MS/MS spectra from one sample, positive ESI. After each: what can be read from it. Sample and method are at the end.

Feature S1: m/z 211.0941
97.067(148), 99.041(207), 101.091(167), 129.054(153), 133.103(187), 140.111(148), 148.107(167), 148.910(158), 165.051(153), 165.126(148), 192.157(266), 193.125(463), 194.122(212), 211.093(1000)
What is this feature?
Precursor loses C2H6O to 165.051. Retention time: 2.7 min.

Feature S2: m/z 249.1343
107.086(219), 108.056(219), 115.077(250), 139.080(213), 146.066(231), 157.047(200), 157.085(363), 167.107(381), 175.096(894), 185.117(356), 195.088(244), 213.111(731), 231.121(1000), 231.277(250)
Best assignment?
Tentative composition C11H21O6+. Retention time: 2.6 min.

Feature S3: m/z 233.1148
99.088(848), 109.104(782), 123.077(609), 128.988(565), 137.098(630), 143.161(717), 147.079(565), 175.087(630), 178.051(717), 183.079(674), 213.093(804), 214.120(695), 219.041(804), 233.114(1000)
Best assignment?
Tentative composition C12H18NaO3+. This scan alone may not settle the call. Much of the strong signal is not assigned to this ion. Retention time: 3.4 min.

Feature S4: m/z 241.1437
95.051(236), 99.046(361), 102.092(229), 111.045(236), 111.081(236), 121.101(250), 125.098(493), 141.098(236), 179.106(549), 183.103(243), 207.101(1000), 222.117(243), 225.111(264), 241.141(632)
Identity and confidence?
Tentative composition C13H21O4+. This scan alone may not settle the call. Retention time: 2.8 min.
Peak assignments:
  95.051: C6H7O+
  99.046: C5H7O2+
  111.045: C6H7O2+
  111.081: C7H11O+
  121.101: C9H13+
  125.098: C8H13O+
  179.106: C11H15O2+ (C2H6O2 lost)
  183.103: C10H15O3+ (C3H6O lost)
  207.101: C12H15O3+ (CH6O lost)
  225.111: C12H17O4+ (CH4 lost)
  241.141: C13H21O4+ (precursor)

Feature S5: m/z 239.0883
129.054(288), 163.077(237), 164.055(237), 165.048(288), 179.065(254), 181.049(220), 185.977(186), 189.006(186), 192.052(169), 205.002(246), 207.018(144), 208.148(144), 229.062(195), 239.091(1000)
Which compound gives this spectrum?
Tentative composition C10H16NaO5+. Another ion of the same compound would help confirm this. Much of the strong signal is not assigned to this ion. Retention time: 0.9 min.

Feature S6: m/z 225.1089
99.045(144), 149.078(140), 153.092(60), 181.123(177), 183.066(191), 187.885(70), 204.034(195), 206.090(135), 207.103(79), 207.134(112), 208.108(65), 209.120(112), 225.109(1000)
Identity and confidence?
Tentative composition C10H18NaO4+. The call may need more than this one scan. Retention time: 1.1 min.

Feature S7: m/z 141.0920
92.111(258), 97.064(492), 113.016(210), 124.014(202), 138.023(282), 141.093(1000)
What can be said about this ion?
The ion is C8H13O2+. This scan alone may not settle the call. Retention time: 1.0 min.

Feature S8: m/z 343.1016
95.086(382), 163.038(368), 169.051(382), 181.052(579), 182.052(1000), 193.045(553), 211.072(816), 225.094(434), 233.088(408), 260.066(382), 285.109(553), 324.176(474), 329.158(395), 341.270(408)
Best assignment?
Formula candidates: C9H20N4O8P+ (77% of fragment height). Precursor loses C6H10O5 to 181.052, C6H12O6 to 163.038. Retention time: 2.1 min.

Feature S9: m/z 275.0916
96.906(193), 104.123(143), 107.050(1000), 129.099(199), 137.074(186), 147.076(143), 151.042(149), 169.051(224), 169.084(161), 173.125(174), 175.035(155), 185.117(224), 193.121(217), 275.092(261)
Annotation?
Tentative composition C15H15O5+. Much of the strong signal is not assigned to this ion. Retention time: 3.2 min.

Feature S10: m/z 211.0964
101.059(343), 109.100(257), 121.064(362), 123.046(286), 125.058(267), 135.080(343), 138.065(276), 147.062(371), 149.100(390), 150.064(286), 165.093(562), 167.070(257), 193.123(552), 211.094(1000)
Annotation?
Tentative composition C11H15O4+. Retention time: 2.6 min.

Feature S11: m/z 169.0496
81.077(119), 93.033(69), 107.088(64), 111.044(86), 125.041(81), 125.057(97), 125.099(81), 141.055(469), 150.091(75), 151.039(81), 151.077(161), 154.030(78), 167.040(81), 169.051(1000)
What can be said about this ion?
C8H9O4+; most likely C8H8O4 as [M+H]+. No structure assigned. Retention time: 2.1 min.

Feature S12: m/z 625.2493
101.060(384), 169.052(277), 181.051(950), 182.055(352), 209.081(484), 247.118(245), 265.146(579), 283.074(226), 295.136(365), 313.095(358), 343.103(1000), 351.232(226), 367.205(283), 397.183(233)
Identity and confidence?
Tentative composition C30H41O14+. Retention time: 3.4 min.
Ranked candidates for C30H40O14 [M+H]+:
  COc1cc(C(=O)OCC2OC(OC3CC4(C)COC(C)(C3)C4(O)C=CC(C)=CC(=O)O)C(O)C(O)C2O)cc(OC)c1O (13%)
  none of these (87%)
Peak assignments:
  101.060: C5H9O2+
  169.052: C8H9O4+
  181.051: C9H9O4+
  209.081: C11H13O4+
  247.118: C11H19O6+
  265.146: C15H21O4+
  283.074: C20H11O2+
  313.095: C14H17O8+
  343.103: C15H19O9+
  351.232: C24H31O2+
  367.205: C27H27O+

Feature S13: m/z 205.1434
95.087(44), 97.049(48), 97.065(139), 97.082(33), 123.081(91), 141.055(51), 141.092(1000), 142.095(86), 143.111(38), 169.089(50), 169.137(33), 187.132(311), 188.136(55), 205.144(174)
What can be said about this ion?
C10H21O4+; most likely C10H20O4 as [M+H]+. No structure assigned. This scan alone may not settle the call. Retention time: 2.7 min.
Peak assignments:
  95.087: C7H11+
  97.065: C6H9O+
  123.081: C8H11O+ (C2H10O3 lost)
  141.092: C8H13O2+ (C2H8O2 lost)
  187.132: C10H19O3+ (H2O lost)
  205.144: C10H21O4+ (precursor)

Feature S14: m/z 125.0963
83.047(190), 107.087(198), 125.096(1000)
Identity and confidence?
C8H13O+; most likely C8H12O as [M+H]+. No structure assigned. This scan alone may not settle the call. Retention time: 2.6 min.
Ranked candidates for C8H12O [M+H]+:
  3,6-dimethylcyclohex-3-en-1-one, CC1=CCC(C)C(=O)C1 (11%)
  4,6-dimethylcyclohex-3-en-1-one, CC1=CCC(=O)C(C)C1 (3%)
  none of these (86%)
Peak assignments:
  107.087: C8H11+ (H2O lost)
  125.096: C8H13O+ (precursor)

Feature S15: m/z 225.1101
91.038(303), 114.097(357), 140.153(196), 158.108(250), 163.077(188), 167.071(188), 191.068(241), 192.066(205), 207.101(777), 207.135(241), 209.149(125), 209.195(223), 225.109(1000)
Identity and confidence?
Precursor loses H2O to 207.101. By mass alone: 91.038 C3H7O3+. Retention time: 1.7 min.

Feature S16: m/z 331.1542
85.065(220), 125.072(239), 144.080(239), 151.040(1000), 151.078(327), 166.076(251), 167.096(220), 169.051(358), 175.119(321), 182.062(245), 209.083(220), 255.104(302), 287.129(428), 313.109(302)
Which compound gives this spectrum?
The ion is C19H23O5+. This scan alone may not settle the call. Much of the strong signal is not assigned to this ion. Retention time: 2.9 min.

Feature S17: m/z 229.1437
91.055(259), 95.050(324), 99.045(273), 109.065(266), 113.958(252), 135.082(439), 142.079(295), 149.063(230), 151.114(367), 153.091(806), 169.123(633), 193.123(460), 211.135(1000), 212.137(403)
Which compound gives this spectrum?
Tentative composition C12H21O4+. Retention time: 2.3 min.
Peak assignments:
  91.055: C7H7+
  95.050: C6H7O+
  99.045: C5H7O2+
  109.065: C7H9O+
  135.082: C9H11O+ (C3H10O3 lost)
  153.091: C9H13O2+ (C3H8O2 lost)
  169.123: C10H17O2+ (C2H4O2 lost)
  193.123: C12H17O2+ (2 H2O lost)
  211.135: C12H19O3+ (H2O lost)

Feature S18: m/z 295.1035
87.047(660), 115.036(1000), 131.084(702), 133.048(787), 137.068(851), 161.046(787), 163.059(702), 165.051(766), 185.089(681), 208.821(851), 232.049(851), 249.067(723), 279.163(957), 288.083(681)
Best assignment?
Tentative composition C11H19O9+. This scan alone may not settle the call. Much of the strong signal is not assigned to this ion. Retention time: 2.6 min.

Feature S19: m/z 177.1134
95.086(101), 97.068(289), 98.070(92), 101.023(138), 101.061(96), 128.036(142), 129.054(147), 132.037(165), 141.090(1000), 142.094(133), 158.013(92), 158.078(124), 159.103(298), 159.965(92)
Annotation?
C8H17O4+; most likely C8H16O4 as [M+H]+. No structure assigned. This scan alone may not settle the call. Retention time: 1.0 min.
Peak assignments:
  95.086: C7H11+ (CH6O4 lost)
  101.061: C5H9O2+ (C3H8O2 lost)
  129.054: C6H9O3+ (C2H8O lost)
  141.090: C8H13O2+ (2 H2O lost)
  159.103: C8H15O3+ (H2O lost)

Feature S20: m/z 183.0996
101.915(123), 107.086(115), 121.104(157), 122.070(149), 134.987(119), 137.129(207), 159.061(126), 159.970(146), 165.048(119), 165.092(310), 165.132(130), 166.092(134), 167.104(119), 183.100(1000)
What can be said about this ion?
Tentative composition C10H15O3+. This scan alone may not settle the call. Much of the strong signal is not assigned to this ion. Retention time: 3.3 min.

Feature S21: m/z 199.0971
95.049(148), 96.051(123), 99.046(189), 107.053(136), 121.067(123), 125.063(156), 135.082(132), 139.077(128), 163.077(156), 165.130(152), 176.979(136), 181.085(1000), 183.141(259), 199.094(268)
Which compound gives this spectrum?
Tentative composition C10H15O4+. Retention time: 2.2 min.
Peak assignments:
  95.049: C6H7O+
  99.046: C5H7O2+
  121.067: C8H9O+ (C2H6O3 lost)
  135.082: C9H11O+ (CH2O2 + H2O lost)
  139.077: C8H11O2+ (C2H4O2 lost)
  163.077: C10H11O2+ (2 H2O lost)
  181.085: C10H13O3+ (H2O lost)

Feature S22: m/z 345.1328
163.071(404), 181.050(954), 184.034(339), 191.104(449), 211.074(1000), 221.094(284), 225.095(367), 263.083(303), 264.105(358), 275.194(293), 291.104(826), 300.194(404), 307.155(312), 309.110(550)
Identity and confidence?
C19H21O6+; most likely C19H20O6 as [M+H]+. No structure assigned. Much of the strong signal is not assigned to this ion. Retention time: 2.7 min.

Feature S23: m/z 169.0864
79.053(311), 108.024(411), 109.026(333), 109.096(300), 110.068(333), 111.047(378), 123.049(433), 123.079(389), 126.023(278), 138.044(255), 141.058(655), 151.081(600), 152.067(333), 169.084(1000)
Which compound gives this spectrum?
The ion is C9H13O3+. This scan alone may not settle the call. Retention time: 2.0 min.

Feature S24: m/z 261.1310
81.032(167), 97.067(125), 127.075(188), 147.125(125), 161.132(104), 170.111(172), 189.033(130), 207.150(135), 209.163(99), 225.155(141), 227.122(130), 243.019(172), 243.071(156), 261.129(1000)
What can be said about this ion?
Precursor loses HCl to 225.155. By mass alone: 147.125 C5H15N4O+. Retention time: 1.8 min.

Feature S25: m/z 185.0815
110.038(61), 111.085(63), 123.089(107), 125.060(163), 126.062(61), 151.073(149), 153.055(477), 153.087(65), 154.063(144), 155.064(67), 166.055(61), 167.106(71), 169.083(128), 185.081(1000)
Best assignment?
C9H13O4+; most likely C9H12O4 as [M+H]+. No structure assigned. Retention time: 2.3 min.

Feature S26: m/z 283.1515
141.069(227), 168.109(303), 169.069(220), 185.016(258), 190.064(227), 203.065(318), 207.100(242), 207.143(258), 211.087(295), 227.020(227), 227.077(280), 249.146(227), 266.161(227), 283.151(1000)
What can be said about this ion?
Tentative composition C15H23O5+. This scan alone may not settle the call. Much of the strong signal is not assigned to this ion. Retention time: 2.2 min.

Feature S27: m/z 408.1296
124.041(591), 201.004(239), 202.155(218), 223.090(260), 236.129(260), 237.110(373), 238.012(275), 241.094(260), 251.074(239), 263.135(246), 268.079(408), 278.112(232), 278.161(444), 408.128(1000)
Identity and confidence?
Not annotated. Retention time: 2.5 min.

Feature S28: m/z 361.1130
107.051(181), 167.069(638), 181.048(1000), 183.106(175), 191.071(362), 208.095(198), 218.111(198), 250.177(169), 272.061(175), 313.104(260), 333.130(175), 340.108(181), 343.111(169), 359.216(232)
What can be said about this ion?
Tentative composition C15H21O10+. This scan alone may not settle the call. Much of the strong signal is not assigned to this ion. Retention time: 2.2 min.

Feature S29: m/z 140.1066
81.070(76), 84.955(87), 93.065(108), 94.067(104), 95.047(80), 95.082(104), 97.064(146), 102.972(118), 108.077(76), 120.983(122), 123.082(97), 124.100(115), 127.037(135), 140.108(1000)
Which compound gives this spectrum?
Tentative composition C8H14NO+. Retention time: 1.8 min.

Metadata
MS platform: maXis
Sample: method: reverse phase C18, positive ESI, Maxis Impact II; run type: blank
Data set: Lululemon clothes study
Accession: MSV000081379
